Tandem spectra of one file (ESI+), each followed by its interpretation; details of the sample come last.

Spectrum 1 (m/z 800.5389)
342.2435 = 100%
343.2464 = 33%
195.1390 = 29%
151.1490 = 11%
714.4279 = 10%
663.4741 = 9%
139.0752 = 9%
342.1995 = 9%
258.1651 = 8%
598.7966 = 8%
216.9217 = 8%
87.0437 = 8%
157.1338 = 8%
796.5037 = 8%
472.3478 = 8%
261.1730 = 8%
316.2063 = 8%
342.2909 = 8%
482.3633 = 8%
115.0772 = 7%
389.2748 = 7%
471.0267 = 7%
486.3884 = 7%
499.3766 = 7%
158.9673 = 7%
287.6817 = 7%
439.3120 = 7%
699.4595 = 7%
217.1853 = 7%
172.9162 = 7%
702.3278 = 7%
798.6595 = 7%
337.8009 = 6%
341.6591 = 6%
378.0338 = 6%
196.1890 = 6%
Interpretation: Fragments with one fitting formula: 157.1338 C8H17N2O+, 151.1490 C11H19+, 87.0437 C4H7O2+. Eluted at 11.6 min.

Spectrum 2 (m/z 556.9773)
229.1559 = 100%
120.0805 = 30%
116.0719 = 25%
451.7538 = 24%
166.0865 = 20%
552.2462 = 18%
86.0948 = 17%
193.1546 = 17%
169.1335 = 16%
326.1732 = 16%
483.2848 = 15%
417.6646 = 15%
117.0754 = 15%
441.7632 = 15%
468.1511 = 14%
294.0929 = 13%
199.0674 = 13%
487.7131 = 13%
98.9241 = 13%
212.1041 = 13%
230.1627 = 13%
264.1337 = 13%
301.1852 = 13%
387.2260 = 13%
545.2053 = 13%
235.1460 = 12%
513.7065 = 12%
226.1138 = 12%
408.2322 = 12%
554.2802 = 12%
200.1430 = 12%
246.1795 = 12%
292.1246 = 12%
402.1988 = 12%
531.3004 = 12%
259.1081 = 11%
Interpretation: Fragments with one fitting formula: 120.0805 C8H10N+, 86.0948 C5H12N+. Eluted at 4.4 min.

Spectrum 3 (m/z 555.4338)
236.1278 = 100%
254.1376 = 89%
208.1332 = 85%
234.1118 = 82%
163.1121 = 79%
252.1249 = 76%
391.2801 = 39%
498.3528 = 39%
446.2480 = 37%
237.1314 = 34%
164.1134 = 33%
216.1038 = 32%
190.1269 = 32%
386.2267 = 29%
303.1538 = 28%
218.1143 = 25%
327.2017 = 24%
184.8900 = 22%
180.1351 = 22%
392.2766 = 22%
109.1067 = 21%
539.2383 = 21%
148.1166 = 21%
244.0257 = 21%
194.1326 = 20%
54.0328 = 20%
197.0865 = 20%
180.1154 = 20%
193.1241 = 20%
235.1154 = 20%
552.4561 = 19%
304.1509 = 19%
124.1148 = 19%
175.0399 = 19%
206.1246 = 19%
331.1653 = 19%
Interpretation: Fragments with one fitting formula: 163.1121 C11H15O+, 54.0328 C3H4N+. Eluted at 9.7 min.

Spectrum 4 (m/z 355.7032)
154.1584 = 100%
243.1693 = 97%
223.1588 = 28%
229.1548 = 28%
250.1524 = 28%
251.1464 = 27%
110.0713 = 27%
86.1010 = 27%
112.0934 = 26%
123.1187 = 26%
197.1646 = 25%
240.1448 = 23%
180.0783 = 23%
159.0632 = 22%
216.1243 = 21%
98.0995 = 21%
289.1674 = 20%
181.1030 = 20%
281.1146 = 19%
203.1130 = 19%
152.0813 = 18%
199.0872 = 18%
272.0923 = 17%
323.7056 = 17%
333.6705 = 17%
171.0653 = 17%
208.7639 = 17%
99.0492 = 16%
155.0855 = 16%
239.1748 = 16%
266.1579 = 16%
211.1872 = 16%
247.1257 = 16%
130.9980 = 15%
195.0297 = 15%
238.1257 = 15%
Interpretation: Fragments with one fitting formula: 155.0855 C12H11+, 154.1584 C10H20N+. Eluted at 3.9 min.

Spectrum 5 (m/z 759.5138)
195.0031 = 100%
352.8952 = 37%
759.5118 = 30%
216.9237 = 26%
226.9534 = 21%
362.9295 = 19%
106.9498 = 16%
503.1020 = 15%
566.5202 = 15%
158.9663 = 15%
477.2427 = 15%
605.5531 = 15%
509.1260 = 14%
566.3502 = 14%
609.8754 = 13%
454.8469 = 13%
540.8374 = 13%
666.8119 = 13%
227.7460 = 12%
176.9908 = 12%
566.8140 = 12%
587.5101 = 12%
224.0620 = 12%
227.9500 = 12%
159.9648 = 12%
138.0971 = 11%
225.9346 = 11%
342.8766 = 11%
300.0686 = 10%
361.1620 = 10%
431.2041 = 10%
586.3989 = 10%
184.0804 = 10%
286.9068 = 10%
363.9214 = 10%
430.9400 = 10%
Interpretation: Main product ions: 587.5101 C35H72O4P+, 431.2041 C17H36O10P+, 176.9908 C3H7NaO5P+. Best ion formula, uncertain: C39H77NaO10P+. Eluted at 13.3 min.

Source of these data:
Organism listed for the study: Homo sapiens
Instrument: maXis
Preparation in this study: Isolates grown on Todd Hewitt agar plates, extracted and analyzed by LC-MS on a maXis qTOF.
Medium: Todd Hewitt agar
Material: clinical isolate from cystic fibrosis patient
Dataset: CF Strains Todd Hewitt Agar
